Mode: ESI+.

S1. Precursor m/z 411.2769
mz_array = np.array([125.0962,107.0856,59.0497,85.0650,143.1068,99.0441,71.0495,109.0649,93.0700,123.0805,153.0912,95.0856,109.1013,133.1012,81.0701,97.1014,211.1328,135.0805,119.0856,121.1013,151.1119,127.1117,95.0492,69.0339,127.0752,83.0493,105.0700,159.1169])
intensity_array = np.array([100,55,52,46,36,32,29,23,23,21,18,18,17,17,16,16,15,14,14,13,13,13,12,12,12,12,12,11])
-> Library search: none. No formula scored well. By mass alone: 159.1169 C12H15+, 151.1119 C10H15O+, 119.0856 C9H11+, 109.1013 C8H13+, 109.0649 C7H9O+, 107.0856 C8H11+, 105.0700 C8H9+, 99.0441 C5H7O2+, 97.1014 C7H13+, 95.0856 C7H11+, 93.0700 C7H9+, 85.0650 C5H9O+, 83.0493 C5H7O+, 81.0701 C6H9+, 71.0495 C4H7O+, 69.0339 C4H5O+, 59.0497 C3H7O+. RT = 3.6 min

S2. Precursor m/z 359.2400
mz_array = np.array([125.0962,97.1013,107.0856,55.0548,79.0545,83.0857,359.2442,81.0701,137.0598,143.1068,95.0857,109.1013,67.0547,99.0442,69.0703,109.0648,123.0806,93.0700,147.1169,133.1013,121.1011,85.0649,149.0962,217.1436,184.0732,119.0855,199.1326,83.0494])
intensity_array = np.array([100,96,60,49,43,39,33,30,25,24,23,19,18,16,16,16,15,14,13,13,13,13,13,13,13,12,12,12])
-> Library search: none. Ranked ion formulas (unconfirmed): C17H36NaO6+ (score 0.08, explains 100%). By mass alone: 149.0962 C10H13O+, 143.1068 C8H15O2+, 119.0855 C9H11+, 109.1013 C8H13+, 107.0856 C8H11+, 99.0442 C5H7O2+, 97.1013 C7H13+, 95.0857 C7H11+, 93.0700 C7H9+, 85.0649 C5H9O+, 83.0857 C6H11+, 83.0494 C5H7O+, 81.0701 C6H9+, 79.0545 C6H7+, 69.0703 C5H9+, 67.0547 C5H7+, 55.0548 C4H7+. RT = 3.6 min

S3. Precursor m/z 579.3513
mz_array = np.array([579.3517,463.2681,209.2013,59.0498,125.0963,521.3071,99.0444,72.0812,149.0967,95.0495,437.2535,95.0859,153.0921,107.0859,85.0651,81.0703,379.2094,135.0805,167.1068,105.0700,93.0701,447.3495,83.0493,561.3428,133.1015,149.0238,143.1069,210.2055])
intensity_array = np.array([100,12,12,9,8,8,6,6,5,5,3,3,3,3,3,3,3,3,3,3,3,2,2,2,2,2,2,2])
assignment = ["C33H47N4O5+ (precursor)","","C13H25N2+","C3H7O+","","","C5H7O2+","C4H10N+","C10H13O+","C6H7O+","C25H33N4O3+","C7H11+","C9H13O2+","C8H11+","C5H9O+","C6H9+","C19H29N3O5+•","C9H11O+","C10H15O2+","C8H9+","C7H9+","","C5H7O+","C33H45N4O4+","","C8H5O3+","C8H15O2+",""]
-> Ion formula probably C33H47N4O5+. This scan alone may not settle the call. RT = 3.6 min

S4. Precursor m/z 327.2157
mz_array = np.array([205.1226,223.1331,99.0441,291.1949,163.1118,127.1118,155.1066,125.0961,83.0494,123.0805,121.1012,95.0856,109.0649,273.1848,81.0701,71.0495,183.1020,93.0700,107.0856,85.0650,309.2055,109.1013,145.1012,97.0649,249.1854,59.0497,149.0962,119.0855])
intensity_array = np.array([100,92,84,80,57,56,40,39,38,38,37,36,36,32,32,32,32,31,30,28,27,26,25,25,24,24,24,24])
assignment = ["","C13H19O3+","C5H7O2+","C18H27O3+","C11H15O+","C8H15O+","C9H15O2+","","C5H7O+","","","C7H11+","C7H9O+","C18H25O2+","C6H9+","C4H7O+","C10H15O3+","C7H9+","C8H11+","C5H9O+","C18H29O4+","C8H13+","C11H13+","C6H9O+","C16H25O2+","C3H7O+","C10H13O+","C9H11+"]
-> Ion formula C18H31O5+; adduct and structure open. RT = 3.6 min

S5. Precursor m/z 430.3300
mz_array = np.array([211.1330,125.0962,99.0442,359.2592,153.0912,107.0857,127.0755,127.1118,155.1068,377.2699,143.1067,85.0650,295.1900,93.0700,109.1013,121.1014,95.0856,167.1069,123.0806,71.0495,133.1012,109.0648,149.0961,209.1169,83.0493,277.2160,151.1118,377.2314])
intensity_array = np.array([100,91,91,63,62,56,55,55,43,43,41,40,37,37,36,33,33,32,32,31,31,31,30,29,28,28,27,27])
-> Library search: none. Ranked ion formulas (unconfirmed): C27H44NO3+ (score 0.44, explains 96%). By mass alone: 127.0755 C7H11O2+, 109.1013 C8H13+, 107.0857 C8H11+, 99.0442 C5H7O2+, 95.0856 C7H11+, 93.0700 C7H9+, 85.0650 C5H9O+, 83.0493 C5H7O+, 71.0495 C4H7O+. RT = 3.6 min

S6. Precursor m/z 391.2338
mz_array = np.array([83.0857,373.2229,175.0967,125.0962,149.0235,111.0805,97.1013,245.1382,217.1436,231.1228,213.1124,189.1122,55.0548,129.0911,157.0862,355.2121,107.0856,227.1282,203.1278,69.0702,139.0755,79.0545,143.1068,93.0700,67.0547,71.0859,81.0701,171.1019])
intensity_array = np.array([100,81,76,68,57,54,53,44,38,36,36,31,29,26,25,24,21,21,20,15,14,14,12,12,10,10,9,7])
assignment = ["C6H11+","C19H33O7+","C8H15O4+","","C8H5O3+","C7H11O+","C7H13+","C12H21O5+","C11H21O4+","C11H19O5+","C11H17O4+","C9H17O4+","C4H7+","C7H13O2+","C8H13O3+","C19H31O6+","C8H11+","C12H19O4+","C10H19O4+","C5H9+","C8H11O2+","C6H7+","C8H15O2+","C7H9+","C5H7+","C5H11+","C6H9+","C9H15O3+"]
-> Ion formula probably C19H35O8+. RT = 3.5 min

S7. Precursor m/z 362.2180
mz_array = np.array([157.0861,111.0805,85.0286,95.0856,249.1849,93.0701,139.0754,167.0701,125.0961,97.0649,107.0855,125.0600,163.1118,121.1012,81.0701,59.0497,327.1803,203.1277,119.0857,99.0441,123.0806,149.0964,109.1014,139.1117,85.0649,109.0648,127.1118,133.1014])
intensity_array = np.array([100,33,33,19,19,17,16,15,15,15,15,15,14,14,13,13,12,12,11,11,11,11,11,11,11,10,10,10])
assignment = ["C8H13O3+","C7H11O+","C4H5O2+","C7H11+","C16H25O2+","C7H9+","C8H11O2+","C9H11O3+","","C6H9O+","C8H11+","C7H9O2+","C11H15O+","","C6H9+","C3H7O+","C17H27O6+","C10H19O4+","C9H11+","C5H7O2+","","C10H13O+","C8H13+","C9H15O+","C5H9O+","C7H9O+","C8H15O+",""]
-> Ion formula probably C17H32NO7+. RT = 3.6 min.
Candidates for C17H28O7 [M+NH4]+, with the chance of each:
0.16 Monic acid A, CC(=CC(=O)O)CC1OCC(CC2OC2C(C)C(C)O)C(O)C1O
0.84 other

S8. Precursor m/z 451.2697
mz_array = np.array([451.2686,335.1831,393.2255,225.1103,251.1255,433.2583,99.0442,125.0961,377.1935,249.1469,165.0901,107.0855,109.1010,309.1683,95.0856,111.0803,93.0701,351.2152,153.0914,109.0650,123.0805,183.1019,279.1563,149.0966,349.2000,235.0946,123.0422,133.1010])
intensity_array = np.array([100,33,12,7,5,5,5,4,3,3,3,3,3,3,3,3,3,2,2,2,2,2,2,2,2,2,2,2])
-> Ion formula probably C25H39O7+. This scan alone may not settle the call. RT = 3.5 min

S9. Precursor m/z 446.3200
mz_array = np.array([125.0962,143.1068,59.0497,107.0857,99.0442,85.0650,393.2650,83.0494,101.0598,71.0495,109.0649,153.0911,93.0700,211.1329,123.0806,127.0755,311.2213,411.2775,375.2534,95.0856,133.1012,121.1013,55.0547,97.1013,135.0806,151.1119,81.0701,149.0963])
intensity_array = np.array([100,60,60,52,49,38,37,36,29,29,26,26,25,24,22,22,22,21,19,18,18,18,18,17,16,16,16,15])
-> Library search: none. No formula scored well. By mass alone: 151.1119 C10H15O+, 149.0963 C10H13O+, 143.1068 C8H15O2+, 135.0806 C9H11O+, 127.0755 C7H11O2+, 109.0649 C7H9O+, 107.0857 C8H11+, 101.0598 C5H9O2+, 99.0442 C5H7O2+, 97.1013 C7H13+, 95.0856 C7H11+, 93.0700 C7H9+, 85.0650 C5H9O+, 83.0494 C5H7O+, 81.0701 C6H9+, 71.0495 C4H7O+, 59.0497 C3H7O+, 55.0547 C4H7+. RT = 3.6 min

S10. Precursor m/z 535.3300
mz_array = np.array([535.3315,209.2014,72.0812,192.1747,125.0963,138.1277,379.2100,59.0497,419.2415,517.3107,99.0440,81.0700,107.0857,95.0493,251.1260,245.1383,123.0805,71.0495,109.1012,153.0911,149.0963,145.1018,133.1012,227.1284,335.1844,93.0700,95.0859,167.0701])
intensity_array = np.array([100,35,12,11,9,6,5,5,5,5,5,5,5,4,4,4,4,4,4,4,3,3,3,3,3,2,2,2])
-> Ion formula probably C26H48NO10+. The selected precursor is its M+1 isotope peak. RT = 3.6 min

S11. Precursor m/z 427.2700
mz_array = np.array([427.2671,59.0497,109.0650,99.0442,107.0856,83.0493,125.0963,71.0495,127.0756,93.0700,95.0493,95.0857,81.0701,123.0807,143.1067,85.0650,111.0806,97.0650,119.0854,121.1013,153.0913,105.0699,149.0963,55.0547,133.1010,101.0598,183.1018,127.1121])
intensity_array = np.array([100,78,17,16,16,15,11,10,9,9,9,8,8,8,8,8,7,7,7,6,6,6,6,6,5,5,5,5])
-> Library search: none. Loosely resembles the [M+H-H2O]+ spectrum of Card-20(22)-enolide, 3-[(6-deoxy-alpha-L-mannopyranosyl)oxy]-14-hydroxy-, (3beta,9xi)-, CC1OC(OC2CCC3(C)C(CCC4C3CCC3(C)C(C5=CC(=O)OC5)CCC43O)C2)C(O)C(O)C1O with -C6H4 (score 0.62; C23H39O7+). Ranked ion formulas (unconfirmed): C23H39O7+ (score 0.53, explains 100%). Under C23H39O7+: fragment formulas: 183.1018 C10H15O3+, 153.0913 C9H13O2+, 149.0963 C10H13O+, 143.1067 C8H15O2+, 127.1121 C8H15O+, 127.0756 C7H11O2+, 119.0854 C9H11+, 111.0806 C7H11O+, 109.0650 C7H9O+, 107.0856 C8H11+, 105.0699 C8H9+, 101.0598 C5H9O2+, 99.0442 C5H7O2+, 97.0650 C6H9O+, 95.0857 C7H11+, 95.0493 C6H7O+, 93.0700 C7H9+, 85.0650 C5H9O+, 83.0493 C5H7O+, 81.0701 C6H9+, 71.0495 C4H7O+, 59.0497 C3H7O+, 55.0547 C4H7+. RT = 3.5 min

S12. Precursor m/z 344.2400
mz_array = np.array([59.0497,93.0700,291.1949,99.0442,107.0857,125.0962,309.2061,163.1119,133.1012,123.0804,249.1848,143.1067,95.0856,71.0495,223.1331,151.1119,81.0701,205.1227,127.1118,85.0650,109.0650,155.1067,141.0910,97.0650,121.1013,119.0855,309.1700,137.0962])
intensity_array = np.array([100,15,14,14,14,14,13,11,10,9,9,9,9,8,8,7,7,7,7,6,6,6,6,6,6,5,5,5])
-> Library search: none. No formula scored well. By mass alone: 119.0855 C9H11+, 109.0650 C7H9O+, 107.0857 C8H11+, 99.0442 C5H7O2+, 97.0650 C6H9O+, 95.0856 C7H11+, 93.0700 C7H9+, 85.0650 C5H9O+, 81.0701 C6H9+, 71.0495 C4H7O+, 59.0497 C3H7O+. RT = 3.6 min

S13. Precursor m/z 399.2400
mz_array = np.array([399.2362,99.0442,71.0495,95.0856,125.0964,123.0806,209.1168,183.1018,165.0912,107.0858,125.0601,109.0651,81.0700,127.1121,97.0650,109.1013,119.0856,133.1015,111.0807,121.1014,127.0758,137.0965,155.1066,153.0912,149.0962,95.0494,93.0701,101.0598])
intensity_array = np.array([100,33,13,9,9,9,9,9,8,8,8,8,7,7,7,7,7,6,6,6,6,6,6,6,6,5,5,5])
assignment = ["C21H35O7+ (precursor)","C5H7O2+","C4H7O+","C7H11+","","","C12H17O3+","C10H15O3+","C10H13O2+","C8H11+","C7H9O2+","C7H9O+","C6H9+","C8H15O+","C6H9O+","C8H13+","C9H11+","","C7H11O+","","C7H11O2+","C9H13O+","C9H15O2+","C9H13O2+","C10H13O+","C6H7O+","C7H9+","C5H9O2+"]
-> Ion formula probably C21H35O7+. This scan alone may not settle the call. RT = 3.6 min

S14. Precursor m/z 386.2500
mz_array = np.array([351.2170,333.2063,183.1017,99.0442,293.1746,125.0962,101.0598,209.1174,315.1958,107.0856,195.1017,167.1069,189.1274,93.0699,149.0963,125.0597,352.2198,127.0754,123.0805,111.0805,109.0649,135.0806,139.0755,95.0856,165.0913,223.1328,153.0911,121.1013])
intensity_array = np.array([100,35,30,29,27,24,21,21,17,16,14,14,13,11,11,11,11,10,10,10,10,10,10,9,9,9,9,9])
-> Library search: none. No formula scored well. By mass alone: 149.0963 C10H13O+, 135.0806 C9H11O+, 109.0649 C7H9O+, 107.0856 C8H11+, 101.0598 C5H9O2+, 99.0442 C5H7O2+, 95.0856 C7H11+, 93.0699 C7H9+. RT = 3.6 min

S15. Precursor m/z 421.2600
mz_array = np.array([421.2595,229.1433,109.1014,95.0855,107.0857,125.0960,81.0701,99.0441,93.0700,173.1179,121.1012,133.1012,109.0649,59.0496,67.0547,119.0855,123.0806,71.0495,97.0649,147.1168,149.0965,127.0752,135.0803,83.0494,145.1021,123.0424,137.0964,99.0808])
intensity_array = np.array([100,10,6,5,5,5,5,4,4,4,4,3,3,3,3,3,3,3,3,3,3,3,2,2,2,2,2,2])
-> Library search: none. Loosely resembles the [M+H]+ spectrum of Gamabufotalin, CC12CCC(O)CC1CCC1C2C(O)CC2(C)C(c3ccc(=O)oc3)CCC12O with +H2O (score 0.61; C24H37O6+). Ranked ion formulas (unconfirmed): C24H37O6+ (score 0.70, explains 100%). Under C24H37O6+: fragment formulas: 229.1433 C12H21O4+, 173.1179 C9H17O3+, 149.0965 C10H13O+, 145.1021 C11H13+, 137.0964 C9H13O+, 135.0803 C9H11O+, 127.0752 C7H11O2+, 119.0855 C9H11+, 109.1014 C8H13+, 109.0649 C7H9O+, 107.0857 C8H11+, 99.0808 C6H11O+, 99.0441 C5H7O2+, 97.0649 C6H9O+, 95.0855 C7H11+, 93.0700 C7H9+, 83.0494 C5H7O+, 81.0701 C6H9+, 71.0495 C4H7O+, 67.0547 C5H7+, 59.0496 C3H7O+. RT = 3.6 min

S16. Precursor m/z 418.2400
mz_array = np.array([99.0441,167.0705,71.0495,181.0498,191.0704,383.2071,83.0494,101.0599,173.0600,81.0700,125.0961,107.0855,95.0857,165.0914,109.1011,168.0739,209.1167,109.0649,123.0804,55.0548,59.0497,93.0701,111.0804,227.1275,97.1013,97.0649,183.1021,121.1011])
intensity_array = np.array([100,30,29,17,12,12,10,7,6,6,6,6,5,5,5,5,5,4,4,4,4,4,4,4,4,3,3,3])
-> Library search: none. No formula scored well. By mass alone: 109.1011 C8H13+, 107.0855 C8H11+, 101.0599 C5H9O2+, 99.0441 C5H7O2+, 95.0857 C7H11+, 83.0494 C5H7O+, 81.0700 C6H9+, 71.0495 C4H7O+. RT = 3.5 min

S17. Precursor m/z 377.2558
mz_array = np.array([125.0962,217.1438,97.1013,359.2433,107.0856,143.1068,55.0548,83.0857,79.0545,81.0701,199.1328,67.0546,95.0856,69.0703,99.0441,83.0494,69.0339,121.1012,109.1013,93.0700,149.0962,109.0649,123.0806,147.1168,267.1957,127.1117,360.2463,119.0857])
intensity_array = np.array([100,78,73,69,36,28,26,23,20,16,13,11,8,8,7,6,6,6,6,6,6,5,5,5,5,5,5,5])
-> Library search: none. Ranked ion formulas (unconfirmed): C20H33N4O3+ (score 0.63, explains 100%); C23H34N2NaO+ (score 0.09, explains 82%). The first would be C20H32N4O3 as [M+H]+. Under C20H33N4O3+: peaks explained: 359.2433 C20H31N4O2+, 267.1957 C16H27O3+, 217.1438 C12H17N4+, 199.1328 C11H19O3+, 149.0962 C10H13O+, 143.1068 C8H15O2+, 127.1117 C8H15O+, 119.0857 C9H11+, 109.1013 C8H13+, 109.0649 C7H9O+, 107.0856 C8H11+, 99.0441 C5H7O2+, 97.1013 C7H13+, 95.0856 C7H11+, 93.0700 C7H9+, 83.0857 C6H11+, 83.0494 C5H7O+, 81.0701 C6H9+, 79.0545 C6H7+, 69.0703 C5H9+, 69.0339 C4H5O+, 67.0546 C5H7+, 55.0548 C4H7+. RT = 3.6 min

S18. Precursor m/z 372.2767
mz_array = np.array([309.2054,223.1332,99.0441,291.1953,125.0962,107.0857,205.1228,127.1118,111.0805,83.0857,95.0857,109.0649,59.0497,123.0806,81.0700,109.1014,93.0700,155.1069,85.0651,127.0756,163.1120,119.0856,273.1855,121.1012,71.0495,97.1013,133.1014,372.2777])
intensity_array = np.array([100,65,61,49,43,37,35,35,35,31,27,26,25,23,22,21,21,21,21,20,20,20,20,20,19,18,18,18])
assignment = ["C18H29O4+","","C5H7O2+","C18H27O3+","","C8H11+","","C8H15O+","C7H11O+","C6H11+","C7H11+","C7H9O+","C3H7O+","","C6H9+","C8H13+","C7H9+","C9H15O2+","C5H9O+","C7H11O2+","C11H15O+","C9H11+","C18H25O2+","","C4H7O+","C7H13+","","C20H38NO5+ (precursor)"]
-> Ion formula probably C20H38NO5+. This scan alone may not settle the call. RT = 3.6 min

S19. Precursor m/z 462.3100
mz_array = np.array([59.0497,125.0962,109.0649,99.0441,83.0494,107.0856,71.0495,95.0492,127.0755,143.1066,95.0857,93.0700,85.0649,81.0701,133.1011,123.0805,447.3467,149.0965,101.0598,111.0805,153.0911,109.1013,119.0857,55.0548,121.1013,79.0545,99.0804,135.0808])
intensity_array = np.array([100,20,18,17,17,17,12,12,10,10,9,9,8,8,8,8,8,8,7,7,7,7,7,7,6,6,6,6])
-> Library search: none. No formula scored well. By mass alone: 149.0965 C10H13O+, 135.0808 C9H11O+, 127.0755 C7H11O2+, 119.0857 C9H11+, 109.1013 C8H13+, 109.0649 C7H9O+, 107.0856 C8H11+, 101.0598 C5H9O2+, 99.0441 C5H7O2+, 95.0857 C7H11+, 95.0492 C6H7O+, 93.0700 C7H9+, 85.0649 C5H9O+, 83.0494 C5H7O+, 81.0701 C6H9+, 79.0545 C6H7+, 71.0495 C4H7O+, 59.0497 C3H7O+, 55.0548 C4H7+. RT = 3.6 min

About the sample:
Organism: Homo sapiens
Instrument: Q Exactive
Study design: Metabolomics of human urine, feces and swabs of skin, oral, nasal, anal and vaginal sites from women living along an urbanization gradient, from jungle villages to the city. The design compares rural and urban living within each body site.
Sample metadata: method: C18 positive ESI, Q Exactive; material: oral cavity; clinical group: healthy; extract: ethanol-water (9:1)
Title: Amerindians UrbanizationGradient
